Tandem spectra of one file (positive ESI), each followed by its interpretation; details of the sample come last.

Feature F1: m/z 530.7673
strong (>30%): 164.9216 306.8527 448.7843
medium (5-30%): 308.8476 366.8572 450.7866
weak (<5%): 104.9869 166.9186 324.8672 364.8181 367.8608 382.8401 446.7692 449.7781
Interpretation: Likely inorganic or metal-containing ion. Confidence 0.80. tR 15 s.

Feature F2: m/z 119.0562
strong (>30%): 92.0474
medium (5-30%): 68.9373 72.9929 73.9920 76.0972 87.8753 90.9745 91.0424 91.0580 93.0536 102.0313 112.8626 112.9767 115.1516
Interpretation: Mass differences fit NH3 to 102.0313. tR 30 s.

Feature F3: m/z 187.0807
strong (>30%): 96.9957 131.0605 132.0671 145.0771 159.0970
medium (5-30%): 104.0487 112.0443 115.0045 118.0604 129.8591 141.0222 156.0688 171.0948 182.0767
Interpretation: No confident match or formula. tR 62 s.

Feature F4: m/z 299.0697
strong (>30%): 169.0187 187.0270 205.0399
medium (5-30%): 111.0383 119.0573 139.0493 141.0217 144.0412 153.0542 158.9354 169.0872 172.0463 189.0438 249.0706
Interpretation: Tentative formulas, best first: C12H15N2O5S+ (score 0.13, explains 92%). tR 72 s.

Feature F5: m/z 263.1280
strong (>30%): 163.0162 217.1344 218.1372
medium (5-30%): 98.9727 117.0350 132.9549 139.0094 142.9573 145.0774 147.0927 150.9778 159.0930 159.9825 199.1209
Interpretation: Unassigned. tR 130 s.

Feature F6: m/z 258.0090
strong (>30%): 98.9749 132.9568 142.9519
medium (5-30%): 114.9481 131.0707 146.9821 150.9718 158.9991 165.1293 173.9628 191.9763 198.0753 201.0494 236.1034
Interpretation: No annotation. tR 137 s.

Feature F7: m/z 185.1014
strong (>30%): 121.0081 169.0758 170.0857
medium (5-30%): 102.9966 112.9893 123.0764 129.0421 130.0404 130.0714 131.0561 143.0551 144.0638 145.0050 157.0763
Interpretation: Mass differences fit C3H6 to 143.0551. tR 163 s.

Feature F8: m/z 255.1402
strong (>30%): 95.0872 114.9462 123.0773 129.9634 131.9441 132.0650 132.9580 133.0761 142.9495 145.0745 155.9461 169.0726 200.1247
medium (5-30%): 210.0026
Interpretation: Small ions: 132.0650 C5H10NO3+, 95.0872 C7H11+. tR 195 s.

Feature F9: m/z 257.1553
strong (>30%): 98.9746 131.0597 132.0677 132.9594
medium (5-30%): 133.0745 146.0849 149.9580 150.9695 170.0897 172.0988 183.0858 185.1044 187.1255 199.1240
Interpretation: No annotation. tR 197 s.

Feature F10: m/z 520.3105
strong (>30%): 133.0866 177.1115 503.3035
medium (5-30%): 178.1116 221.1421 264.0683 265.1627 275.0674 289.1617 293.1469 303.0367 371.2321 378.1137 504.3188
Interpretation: Tentative formulas, best first: C25H46NO10+ (score 0.22, explains 74%). tR 205 s.

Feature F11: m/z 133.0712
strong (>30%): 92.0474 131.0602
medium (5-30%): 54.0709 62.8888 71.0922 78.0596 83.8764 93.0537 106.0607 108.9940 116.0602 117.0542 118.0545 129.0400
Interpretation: Mass differences fit HCN to 106.0607. Small ions: 117.0542 C5H9O3+. tR 316 s.

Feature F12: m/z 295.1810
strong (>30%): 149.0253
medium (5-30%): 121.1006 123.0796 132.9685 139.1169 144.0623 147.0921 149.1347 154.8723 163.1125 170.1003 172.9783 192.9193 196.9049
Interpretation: Tentative formulas, best first: C19H23N2O+ (score 0.16, explains 32%). tR 358 s.

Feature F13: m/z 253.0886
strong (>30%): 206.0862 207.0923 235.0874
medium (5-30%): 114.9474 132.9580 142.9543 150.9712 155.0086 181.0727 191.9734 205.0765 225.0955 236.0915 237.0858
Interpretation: Mass differences fit CO to 225.0955. tR 374 s.

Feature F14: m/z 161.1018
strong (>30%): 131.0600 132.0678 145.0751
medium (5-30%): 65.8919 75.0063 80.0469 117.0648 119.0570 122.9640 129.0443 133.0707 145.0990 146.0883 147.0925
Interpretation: Unknown. tR 481 s.

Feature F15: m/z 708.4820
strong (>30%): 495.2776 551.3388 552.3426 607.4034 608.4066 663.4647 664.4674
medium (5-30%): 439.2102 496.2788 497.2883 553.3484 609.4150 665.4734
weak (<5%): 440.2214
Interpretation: Mass differences fit CH3NO to 663.4647. Tentative formulas, best first: C43H66NO7+ (score 0.16, explains 97%); C36H71NO10P+ (score 0.08, explains 98%). tR 632 s.

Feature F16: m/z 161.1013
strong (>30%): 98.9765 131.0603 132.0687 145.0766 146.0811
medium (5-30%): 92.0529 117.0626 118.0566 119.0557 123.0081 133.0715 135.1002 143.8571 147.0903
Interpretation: Mass differences fit C3H6 to 119.0557. tR 653 s.

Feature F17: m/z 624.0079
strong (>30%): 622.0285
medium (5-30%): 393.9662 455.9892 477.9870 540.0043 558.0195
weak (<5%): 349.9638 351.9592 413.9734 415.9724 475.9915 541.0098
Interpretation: Likely inorganic or metal-containing ion. This scan alone may not settle the call. Confidence 0.72. tR 660 s.

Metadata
MS platform: impact
Study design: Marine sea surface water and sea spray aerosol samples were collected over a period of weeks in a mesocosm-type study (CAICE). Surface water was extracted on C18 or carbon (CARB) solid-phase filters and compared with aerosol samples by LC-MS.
Extract: aerosol headspace collection
Method: injection 10 uL
Material: sea spray aerosol
Project: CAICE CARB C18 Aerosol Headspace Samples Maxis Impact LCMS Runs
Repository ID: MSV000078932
